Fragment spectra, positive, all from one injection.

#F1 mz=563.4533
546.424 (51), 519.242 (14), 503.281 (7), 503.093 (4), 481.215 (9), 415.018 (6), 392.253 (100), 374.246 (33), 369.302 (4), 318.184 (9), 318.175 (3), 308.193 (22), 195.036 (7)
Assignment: Formula candidates: C32H59N4O4+ (score 0.22, explains 53%). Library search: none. Elutes at 171 s.

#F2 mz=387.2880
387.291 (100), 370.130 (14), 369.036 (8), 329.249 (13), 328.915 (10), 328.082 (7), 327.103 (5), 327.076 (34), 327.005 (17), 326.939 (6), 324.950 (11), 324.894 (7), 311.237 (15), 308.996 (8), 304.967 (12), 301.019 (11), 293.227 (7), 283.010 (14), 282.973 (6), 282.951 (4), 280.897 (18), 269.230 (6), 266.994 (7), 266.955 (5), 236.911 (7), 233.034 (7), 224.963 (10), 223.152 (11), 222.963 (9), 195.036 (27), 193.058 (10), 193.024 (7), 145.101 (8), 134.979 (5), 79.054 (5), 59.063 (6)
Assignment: Best ion formula, uncertain: C25H39O3+. This scan alone may not settle the call. Much of the strong signal is not assigned to this ion. Elutes at 180 s.

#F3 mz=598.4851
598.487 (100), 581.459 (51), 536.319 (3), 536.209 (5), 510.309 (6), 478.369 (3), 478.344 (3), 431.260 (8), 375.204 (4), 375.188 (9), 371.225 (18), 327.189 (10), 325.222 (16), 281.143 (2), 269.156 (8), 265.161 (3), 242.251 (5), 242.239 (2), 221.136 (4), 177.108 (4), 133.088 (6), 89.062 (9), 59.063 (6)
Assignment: Likely formula C31H64O9 ([M+NH4]+, ion C31H68NO9+). This scan alone may not settle the call. Elutes at 181 s.
Ranked candidates for C31H64O9 [M+NH4]+: 0.35 CCCCCCCCCCCCCCCOCCOCCOCCOCCOCCOCCOCCOCCO | 0.04 CC(C)CCCC(C)CCCC(C)CCOCCOCCOCCOCCOCCOCCOCCOCCO | 0.61 something else
Assigned peaks: 598.487 = C31H68NO9+ precursor | 581.459 = C31H65O9+ (NH3 lost) | 371.225 = C16H35O9+ | 325.222 = C15H33O7+

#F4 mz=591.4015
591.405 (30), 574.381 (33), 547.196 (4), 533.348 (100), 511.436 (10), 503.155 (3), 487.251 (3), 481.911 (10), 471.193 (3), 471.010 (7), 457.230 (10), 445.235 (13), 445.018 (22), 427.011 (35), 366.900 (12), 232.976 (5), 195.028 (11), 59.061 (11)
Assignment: Precursor loses HPO3 to 511.436. By mass alone: 59.061 C2H7N2+. No formula scored well. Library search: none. Elutes at 202 s.

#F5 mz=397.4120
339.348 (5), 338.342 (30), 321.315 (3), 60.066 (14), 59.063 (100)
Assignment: Likely formula C25H53N2O ([M]+, ion C25H53N2O+). Much of the strong signal is not assigned to this ion. Elutes at 275 s.

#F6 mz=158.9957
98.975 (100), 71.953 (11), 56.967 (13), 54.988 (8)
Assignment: Likely inorganic or metal-containing ion. Elutes at 308 s.

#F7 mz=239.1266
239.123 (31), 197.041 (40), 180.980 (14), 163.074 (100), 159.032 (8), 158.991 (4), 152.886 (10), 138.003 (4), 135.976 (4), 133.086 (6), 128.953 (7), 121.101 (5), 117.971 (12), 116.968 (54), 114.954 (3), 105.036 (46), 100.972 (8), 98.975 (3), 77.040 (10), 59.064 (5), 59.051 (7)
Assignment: Best ion formula, uncertain: C13H19O4+. This spectrum alone may not be enough to confirm it. Elutes at 309 s.

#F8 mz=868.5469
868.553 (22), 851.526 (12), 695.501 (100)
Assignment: Best ion formula, uncertain: C50H79NO9P+. This ion alone may not settle the call. Elutes at 311 s.
Assigned peaks: 868.553 = C50H79NO9P+ precursor | 851.526 = C50H76O9P+ (NH3 lost)

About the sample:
Organism: Mus musculus
Method: positive ion mode
Health: control
Genotype: db/m control
Material: Retina
Title: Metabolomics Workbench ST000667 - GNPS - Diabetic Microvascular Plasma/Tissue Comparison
